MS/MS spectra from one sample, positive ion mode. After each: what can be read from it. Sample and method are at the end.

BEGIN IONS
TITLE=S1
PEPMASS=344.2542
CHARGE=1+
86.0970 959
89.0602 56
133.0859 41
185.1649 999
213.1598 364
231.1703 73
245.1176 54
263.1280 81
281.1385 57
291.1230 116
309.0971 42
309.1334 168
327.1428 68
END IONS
[M+H]+ of C17H33N3O4; a weak lead is Val-Leu-Ile, CCC(C)C(NC(=O)C(CC(C)C)NC(=O)C(N)C(C)C)C(=O)O or something close to it. Class: Polypeptides. Retention time: 4.6 min.

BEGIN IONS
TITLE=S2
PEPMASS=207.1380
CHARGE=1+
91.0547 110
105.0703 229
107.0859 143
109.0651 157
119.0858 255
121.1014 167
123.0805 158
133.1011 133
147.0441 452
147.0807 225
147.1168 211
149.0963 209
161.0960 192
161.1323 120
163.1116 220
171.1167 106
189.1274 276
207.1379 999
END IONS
Mass differences fit H2O to 189.1274, CH2O2 to 161.1323, C2H6O to 161.0960, C2H4O2 to 147.1168. The ion is C13H19O2+. Retention time: 4.7 min.

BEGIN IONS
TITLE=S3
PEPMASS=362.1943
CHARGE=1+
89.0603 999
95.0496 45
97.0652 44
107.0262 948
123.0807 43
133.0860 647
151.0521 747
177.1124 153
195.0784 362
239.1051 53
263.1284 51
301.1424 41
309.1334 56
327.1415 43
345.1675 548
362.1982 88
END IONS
[M+NH4]+ of C14H29ClO7; best candidate, uncertain: OCCOCCOCCOCCOCCOCCOCCCl. Class: Organooxygen compounds. Retention time: 4.7 min.
Structure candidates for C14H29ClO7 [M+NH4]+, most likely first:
62% OCCOCCOCCOCCOCCOCCOCCCl
38% something else

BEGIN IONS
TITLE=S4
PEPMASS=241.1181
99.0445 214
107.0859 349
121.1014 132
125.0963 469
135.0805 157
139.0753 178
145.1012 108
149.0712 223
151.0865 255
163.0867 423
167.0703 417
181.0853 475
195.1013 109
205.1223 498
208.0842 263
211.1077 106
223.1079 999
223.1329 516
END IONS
Mass differences fit H2O to 223.1079, CH2O to 211.1077. C11H17N2O4+; most likely C11H16N2O4 as [M+H]+. No structure assigned. Retention time: 4.7 min.

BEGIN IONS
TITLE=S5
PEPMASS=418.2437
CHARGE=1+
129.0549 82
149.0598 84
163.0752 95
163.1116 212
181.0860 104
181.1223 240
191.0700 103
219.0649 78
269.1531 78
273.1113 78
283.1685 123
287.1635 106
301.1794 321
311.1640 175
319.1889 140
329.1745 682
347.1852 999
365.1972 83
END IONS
Tentative composition C20H36NO8+. Retention time: 4.7 min.

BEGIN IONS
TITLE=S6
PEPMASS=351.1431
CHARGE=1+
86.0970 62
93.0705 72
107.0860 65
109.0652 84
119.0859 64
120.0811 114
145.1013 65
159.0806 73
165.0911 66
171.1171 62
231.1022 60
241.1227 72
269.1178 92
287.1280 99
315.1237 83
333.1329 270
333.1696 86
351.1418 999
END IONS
Mass differences fit H2O to 333.1329, 2 H2O to 315.1237, CH2O2 + H2O to 287.1280. Fragments with one fitting formula: 120.0811 C8H10N+, 119.0859 C9H11+, 109.0652 C7H9O+, 107.0860 C8H11+, 93.0705 C7H9+. Often a marker: 120.0811 (phenylalanine immonium); isomers are possible. Formula: undetermined. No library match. Retention time: 4.7 min.

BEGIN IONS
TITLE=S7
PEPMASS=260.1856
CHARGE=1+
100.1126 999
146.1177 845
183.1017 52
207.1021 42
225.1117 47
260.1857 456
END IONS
Tentative composition C13H26NO4+. Class: Carboxylic acids and derivatives. Retention time: 4.7 min.

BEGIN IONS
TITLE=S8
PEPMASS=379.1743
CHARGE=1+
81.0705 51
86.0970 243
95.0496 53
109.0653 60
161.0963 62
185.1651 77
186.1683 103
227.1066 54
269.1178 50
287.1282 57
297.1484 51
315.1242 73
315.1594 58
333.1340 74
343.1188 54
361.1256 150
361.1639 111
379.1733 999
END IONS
Mass differences fit H2O to 361.1639, C2H6O to 333.1340, CH2O2 + H2O to 315.1594. Fragments with one fitting formula: 109.0653 C7H9O+, 95.0496 C6H7O+, 86.0970 C5H12N+, 81.0705 C6H9+. Often a marker: 86.0970 (leucine or isoleucine immonium); isomers are possible. Formula: undetermined. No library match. Retention time: 4.7 min.

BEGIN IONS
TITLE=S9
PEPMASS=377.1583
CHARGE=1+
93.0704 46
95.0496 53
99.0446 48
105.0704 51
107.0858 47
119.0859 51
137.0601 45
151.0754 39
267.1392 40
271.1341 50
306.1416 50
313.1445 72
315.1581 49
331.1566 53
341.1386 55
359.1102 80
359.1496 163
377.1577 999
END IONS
Mass differences fit H2O to 359.1496, 2 H2O to 341.1386. Fragments with one fitting formula: 119.0859 C9H11+, 107.0858 C8H11+, 105.0704 C8H9+, 99.0446 C5H7O2+, 95.0496 C6H7O+. Formula: undetermined. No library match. Retention time: 4.7 min.

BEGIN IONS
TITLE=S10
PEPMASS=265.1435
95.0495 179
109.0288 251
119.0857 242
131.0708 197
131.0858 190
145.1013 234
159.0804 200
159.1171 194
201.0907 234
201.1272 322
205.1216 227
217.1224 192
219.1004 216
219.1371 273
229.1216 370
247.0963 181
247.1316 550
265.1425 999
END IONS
Mass differences fit CH2O2 + H2O to 201.1272, C6H10O4 to 119.0857. C15H21O4+; most likely C15H20O4 as [M+H]+. No structure assigned. Retention time: 4.7 min.

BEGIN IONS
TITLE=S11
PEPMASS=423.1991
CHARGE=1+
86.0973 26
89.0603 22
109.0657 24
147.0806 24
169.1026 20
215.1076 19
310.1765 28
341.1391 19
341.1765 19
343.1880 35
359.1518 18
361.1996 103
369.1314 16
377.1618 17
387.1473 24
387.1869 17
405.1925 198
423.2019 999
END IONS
Fragments with one fitting formula: 89.0603 C4H9O2+. Formula: undetermined. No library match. Retention time: 4.7 min.

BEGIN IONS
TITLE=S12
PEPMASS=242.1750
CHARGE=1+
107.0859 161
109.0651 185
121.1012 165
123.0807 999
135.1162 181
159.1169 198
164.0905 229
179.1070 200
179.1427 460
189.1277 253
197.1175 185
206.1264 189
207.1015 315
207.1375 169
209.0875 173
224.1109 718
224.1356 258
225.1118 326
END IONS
Mass differences fit H2O + NH3 to 207.1375, C2H7N to 197.1175. C13H24NO3+; most likely C13H20O3 as [M+NH4]+. No structure assigned. Retention time: 4.8 min.

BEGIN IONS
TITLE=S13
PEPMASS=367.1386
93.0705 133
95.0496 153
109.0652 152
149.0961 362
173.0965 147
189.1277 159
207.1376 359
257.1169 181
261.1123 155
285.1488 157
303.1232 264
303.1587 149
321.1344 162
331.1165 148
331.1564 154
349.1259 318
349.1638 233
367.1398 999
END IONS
Mass differences fit CH2O2 to 321.1344, CH2O2 + H2O to 303.1232. C18H23O8+; most likely C18H22O8 as [M+H]+. No structure assigned. Retention time: 4.8 min.

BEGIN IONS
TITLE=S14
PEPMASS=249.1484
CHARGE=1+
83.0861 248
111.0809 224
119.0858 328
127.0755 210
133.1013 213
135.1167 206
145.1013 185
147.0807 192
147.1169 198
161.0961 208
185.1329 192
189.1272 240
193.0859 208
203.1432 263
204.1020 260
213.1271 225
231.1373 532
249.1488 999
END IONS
Mass differences fit 2 H2O to 213.1271, CH2O2 to 203.1432, C4H8 to 193.0859, C2H4O2 to 189.1272. C15H21O3+; most likely C15H20O3 as [M+H]+. No structure assigned. Retention time: 4.8 min.

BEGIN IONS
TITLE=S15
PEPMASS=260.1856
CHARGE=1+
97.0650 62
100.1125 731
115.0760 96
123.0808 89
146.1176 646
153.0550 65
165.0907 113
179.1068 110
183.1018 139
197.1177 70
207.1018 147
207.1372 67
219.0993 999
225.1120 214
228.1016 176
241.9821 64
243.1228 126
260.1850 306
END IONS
Tentative composition C13H26NO4+. Retention time: 4.8 min.

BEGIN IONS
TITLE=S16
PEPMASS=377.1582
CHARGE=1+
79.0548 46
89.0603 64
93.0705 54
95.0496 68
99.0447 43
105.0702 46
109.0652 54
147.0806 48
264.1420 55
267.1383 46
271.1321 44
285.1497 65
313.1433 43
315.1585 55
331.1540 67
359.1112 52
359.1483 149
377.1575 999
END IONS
Mass differences fit H2O to 359.1483, CH2O2 to 331.1540, CH2O2 + H2O to 313.1433. Fragments with one fitting formula: 109.0652 C7H9O+, 105.0702 C8H9+, 95.0496 C6H7O+, 93.0705 C7H9+, 89.0603 C4H9O2+. Often a marker: 89.0603 (polyethylene glycol unit); isomers are possible. Candidate ion formulas, none certain: C19H22N4NaO3+, score 0.13. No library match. Retention time: 4.8 min.

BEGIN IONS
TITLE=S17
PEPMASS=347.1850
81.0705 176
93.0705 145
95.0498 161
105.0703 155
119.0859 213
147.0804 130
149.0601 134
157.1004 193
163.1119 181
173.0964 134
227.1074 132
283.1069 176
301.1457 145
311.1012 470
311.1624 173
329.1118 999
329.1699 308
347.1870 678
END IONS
The ion is C20H27O5+. Retention time: 4.9 min.

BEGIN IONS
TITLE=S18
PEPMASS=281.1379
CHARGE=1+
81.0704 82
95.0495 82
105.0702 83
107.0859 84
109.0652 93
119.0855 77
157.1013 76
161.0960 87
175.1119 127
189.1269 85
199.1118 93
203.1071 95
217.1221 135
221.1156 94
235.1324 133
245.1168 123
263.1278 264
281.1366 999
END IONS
Mass differences fit H2O to 263.1278, 2 H2O to 245.1168, CH2O2 to 235.1324, CH2O2 + H2O to 217.1221. Fragments with one fitting formula: 161.0960 C11H13O+, 109.0652 C7H9O+, 107.0859 C8H11+, 105.0702 C8H9+, 81.0704 C6H9+. Formula: undetermined. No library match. Retention time: 4.9 min.

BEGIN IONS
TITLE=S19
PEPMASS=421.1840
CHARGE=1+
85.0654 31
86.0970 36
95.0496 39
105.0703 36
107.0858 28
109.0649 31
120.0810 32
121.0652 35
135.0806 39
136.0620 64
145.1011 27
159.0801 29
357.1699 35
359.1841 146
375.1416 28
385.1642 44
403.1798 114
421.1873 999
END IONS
Mass differences fit 2 H2O to 385.1642, CH2O2 + H2O to 357.1699. Fragments with one fitting formula: 136.0620 C5H6N5+, 121.0652 C8H9O+, 105.0703 C8H9+, 95.0496 C6H7O+, 86.0970 C5H12N+. Often a marker: 136.0620 (protonated adenine), 86.0970 (leucine or isoleucine immonium); isomers are possible. Formula: undetermined. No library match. Retention time: 4.9 min.

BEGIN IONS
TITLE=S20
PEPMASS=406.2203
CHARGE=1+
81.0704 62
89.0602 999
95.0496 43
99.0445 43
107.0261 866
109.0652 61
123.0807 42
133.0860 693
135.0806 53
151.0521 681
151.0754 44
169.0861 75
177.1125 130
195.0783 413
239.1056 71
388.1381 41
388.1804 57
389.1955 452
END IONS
Mass differences fit NH3 to 389.1955. [M+NH4]+ of C16H33ClO8; best candidate, uncertain: OCCOCCOCCOCCOCCOCCOCCOCCCl. Retention time: 4.9 min.
Structure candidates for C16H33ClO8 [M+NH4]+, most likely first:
66% OCCOCCOCCOCCOCCOCCOCCOCCCl
34% something else

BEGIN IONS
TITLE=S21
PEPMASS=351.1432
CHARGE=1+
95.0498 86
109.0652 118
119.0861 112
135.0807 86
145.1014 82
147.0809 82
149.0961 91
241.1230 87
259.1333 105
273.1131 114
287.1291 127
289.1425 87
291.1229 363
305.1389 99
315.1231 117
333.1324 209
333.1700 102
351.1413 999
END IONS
Mass differences fit 2 H2O to 315.1231, CH2O2 to 305.1389, C2H4O2 to 291.1229, CH2O2 + H2O to 287.1291. Fragments with one fitting formula: 149.0961 C10H13O+, 119.0861 C9H11+, 109.0652 C7H9O+, 95.0498 C6H7O+. Formula: undetermined. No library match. Retention time: 5.0 min.

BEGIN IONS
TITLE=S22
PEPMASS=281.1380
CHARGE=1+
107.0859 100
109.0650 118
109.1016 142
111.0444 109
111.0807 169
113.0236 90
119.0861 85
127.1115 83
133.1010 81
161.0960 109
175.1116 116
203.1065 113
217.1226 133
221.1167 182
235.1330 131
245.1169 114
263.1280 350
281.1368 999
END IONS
Mass differences fit H2O to 263.1280, CH2O2 to 235.1330, C2H4O2 to 221.1167, CH2O2 + H2O to 217.1226. Fragments with one fitting formula: 161.0960 C11H13O+, 111.0807 C7H11O+, 111.0444 C6H7O2+, 109.1016 C8H13+, 109.0650 C7H9O+. Formula: undetermined. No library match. Retention time: 5.0 min.

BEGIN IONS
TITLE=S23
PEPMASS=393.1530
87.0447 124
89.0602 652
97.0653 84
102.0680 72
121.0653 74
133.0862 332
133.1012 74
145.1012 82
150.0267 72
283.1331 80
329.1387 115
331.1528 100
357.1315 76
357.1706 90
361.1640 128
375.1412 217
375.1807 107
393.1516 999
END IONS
Mass differences fit CH2O2 + H2O to 329.1387. Fragments with one fitting formula: 121.0653 C8H9O+, 97.0653 C6H9O+, 89.0602 C4H9O2+, 87.0447 C4H7O2+. Often a marker: 89.0602 (polyethylene glycol unit); isomers are possible. Candidate ion formulas, none certain: C18H26NaO8+, score 0.26. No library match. Retention time: 5.1 min.

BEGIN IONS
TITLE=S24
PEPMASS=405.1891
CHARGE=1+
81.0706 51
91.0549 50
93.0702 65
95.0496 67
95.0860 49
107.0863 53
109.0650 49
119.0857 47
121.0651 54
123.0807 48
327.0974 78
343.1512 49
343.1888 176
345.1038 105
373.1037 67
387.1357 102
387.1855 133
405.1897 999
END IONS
Tentative composition C20H30NaO7+. This scan alone may not settle the call. Retention time: 5.1 min.

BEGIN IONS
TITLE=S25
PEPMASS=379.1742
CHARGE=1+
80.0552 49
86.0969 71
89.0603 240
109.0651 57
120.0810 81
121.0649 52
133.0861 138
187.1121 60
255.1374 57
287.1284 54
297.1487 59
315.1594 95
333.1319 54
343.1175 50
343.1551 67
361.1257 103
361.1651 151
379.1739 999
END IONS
Mass differences fit H2O to 361.1651, 2 H2O to 343.1551, CH2O2 + H2O to 315.1594. Fragments with one fitting formula: 121.0649 C8H9O+, 120.0810 C8H10N+, 109.0651 C7H9O+, 89.0603 C4H9O2+, 86.0969 C5H12N+. Often a marker: 120.0810 (phenylalanine immonium), 89.0603 (polyethylene glycol unit), 86.0969 (leucine or isoleucine immonium); isomers are possible. Candidate ion formulas, none certain: C15H28ClN4O5+, score 0.10. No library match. Retention time: 5.1 min.

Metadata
Source given for the study: environmental samples
MS platform: Q Exactive
Sample metadata: material: seawater dissolved organic matter; method: IODA acquisition, positive mode
Study: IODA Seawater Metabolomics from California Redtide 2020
